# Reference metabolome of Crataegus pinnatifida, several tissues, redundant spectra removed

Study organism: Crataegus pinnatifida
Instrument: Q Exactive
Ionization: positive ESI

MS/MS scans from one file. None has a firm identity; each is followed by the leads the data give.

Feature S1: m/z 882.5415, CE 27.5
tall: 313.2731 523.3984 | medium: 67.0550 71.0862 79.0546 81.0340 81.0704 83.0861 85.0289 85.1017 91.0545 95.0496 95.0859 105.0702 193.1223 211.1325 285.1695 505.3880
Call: Assigned ions: 523.3984 C31H55O6+, 313.2731 C19H37O3+, 285.1695 C15H25O5+, 81.0340 C5H5O+. Ion C43H80NO17+, likely [M+NH4]+ of C43H76O17; structure open. Confidence 0.81.

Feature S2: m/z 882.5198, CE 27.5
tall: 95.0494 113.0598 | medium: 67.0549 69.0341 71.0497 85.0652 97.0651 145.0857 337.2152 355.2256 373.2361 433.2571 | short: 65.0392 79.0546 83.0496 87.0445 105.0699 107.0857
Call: Fragments: 113.0598 C6H9O2+, 95.0494 C6H7O+, 69.0341 C4H5O+. Ion C46H76NO15+, likely [M+NH4]+ of C46H72O15; structure open. Class: Steroids and steroid derivatives. Confidence 0.83.
Possible structures for C46H72O15 [M+NH4]+ (probability): CC(C)CC(=O)OC1CC2(O)C3CCC4CC(OC5CC(O)C(OC6CC(O)C(OC7CC(O)C(O)C(C)O7)C(C)O6)C(C)O5)CCC4(C)C3CCC2(C)C1C1=CC(=O)OC1, p=48% | something else, p=52%

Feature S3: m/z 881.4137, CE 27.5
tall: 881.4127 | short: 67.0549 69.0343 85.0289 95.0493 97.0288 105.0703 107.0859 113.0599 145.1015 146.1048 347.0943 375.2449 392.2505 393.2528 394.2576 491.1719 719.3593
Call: Tentative composition C42H66NaO18+. Confidence 0.83.

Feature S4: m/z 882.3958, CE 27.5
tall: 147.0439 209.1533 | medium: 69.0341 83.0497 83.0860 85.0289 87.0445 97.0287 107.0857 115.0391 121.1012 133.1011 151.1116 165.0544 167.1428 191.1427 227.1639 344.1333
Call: By mass alone: 167.1428 C11H19O+, 151.1116 C10H15O+, 133.1011 C10H13+, 121.1012 C9H13+, 115.0391 C5H7O3+, 107.0857 C8H11+, 97.0287 C5H5O2+, 85.0289 C4H5O2+. No confident formula. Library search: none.

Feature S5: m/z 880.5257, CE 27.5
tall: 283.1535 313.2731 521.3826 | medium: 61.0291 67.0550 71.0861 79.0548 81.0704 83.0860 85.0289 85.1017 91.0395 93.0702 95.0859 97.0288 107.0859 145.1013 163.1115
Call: Fragment formulas: 521.3826 C31H53O6+, 313.2731 C19H37O3+, 283.1535 C15H23O5+, 163.1115 C11H15O+, 85.0289 C4H5O2+, 71.0861 C5H11+. Ion C43H78NO17+, likely [M+NH4]+ of C43H74O17; structure open. Confidence 0.77.

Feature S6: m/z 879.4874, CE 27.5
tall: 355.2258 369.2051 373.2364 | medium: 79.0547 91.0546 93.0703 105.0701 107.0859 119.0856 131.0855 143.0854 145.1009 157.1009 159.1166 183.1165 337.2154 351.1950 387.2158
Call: By mass alone: 145.1009 C11H13+, 143.0854 C11H11+, 131.0855 C10H11+, 119.0856 C9H11+, 107.0859 C8H11+, 105.0701 C8H9+, 93.0703 C7H9+, 91.0546 C7H7+. No confident formula. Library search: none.

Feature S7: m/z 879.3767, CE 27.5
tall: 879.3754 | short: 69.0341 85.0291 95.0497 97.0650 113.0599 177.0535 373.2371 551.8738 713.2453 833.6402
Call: Fragments: 113.0599 C6H9O2+, 85.0291 C4H5O2+. Ion C42H64KO17+, likely [M+K]+ of C42H64O17; structure open. Confidence 0.74.
Possible structures for C42H64O17 [M+K]+ (probability): COC1CC(OC2CCC3(C)C(CCC45CCC(C6=CC(=O)OC6)C(C)(CCC43)C5=O)C2)OC(C)C1OC1OC(COC2OC(CO)C(O)C(O)C2O)C(O)C(O)C1O, p=13% | Adynerigenin beta-neritrioside, COC1CC(OC2CCC3(C)C(CCC45OC46CCC(C4=CC(=O)OC4)C6(C)CCC35)C2)OC(C)C1OC1OC(COC2OC(CO)C(O)C(O)C2O)C(O)C(O)C1O, p=6% | something else, p=81%

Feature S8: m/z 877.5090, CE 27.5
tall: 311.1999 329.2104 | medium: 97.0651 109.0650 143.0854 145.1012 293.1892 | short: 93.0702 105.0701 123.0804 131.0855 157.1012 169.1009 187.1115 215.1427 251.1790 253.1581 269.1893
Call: By mass alone: 157.1012 C12H13+, 145.1012 C11H13+, 143.0854 C11H11+, 131.0855 C10H11+, 123.0804 C8H11O+, 109.0650 C7H9O+, 105.0701 C8H9+, 97.0651 C6H9O+. No confident formula. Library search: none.
